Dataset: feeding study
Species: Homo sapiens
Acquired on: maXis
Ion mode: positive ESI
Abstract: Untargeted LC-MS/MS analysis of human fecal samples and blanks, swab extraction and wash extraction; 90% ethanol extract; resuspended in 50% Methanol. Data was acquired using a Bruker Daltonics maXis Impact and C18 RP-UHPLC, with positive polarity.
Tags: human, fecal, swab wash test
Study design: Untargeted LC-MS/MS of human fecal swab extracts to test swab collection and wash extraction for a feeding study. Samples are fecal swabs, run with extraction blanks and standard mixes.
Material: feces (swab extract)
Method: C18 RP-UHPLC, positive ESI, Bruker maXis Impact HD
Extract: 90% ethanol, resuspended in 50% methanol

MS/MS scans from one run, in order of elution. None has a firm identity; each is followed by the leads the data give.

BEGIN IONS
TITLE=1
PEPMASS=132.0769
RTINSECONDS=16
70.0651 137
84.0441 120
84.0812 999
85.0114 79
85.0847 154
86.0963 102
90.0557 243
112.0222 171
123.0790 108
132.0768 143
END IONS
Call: Tentative composition C4H10N3O2+. Much of the strong signal is not assigned to this ion.

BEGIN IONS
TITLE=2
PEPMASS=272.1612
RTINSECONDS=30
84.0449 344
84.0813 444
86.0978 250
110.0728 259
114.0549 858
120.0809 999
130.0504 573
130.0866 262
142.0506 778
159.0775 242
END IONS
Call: Small ions: 142.0506 C6H8NO3+, 130.0504 C5H8NO3+, 120.0809 C8H10N+, 114.0549 C5H8NO2+, 86.0978 C5H12N+, 84.0813 C5H10N+, 84.0449 C4H6NO+.

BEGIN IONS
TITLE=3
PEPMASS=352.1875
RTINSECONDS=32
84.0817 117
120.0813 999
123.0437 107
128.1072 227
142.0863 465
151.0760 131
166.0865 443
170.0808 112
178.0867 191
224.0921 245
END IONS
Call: Tentative composition C17H26N3O5+.
Peak assignments: 84.0817: C5H10N+; 120.0813: C8H10N+; 123.0437: C7H7O2+; 128.1072: C7H14NO+; 142.0863: C7H12NO2+; 151.0760: C9H11O2+; 166.0865: C9H12NO2+; 170.0808: C8H12NO3+; 178.0867: C10H12NO2+; 224.0921: C11H14NO4+
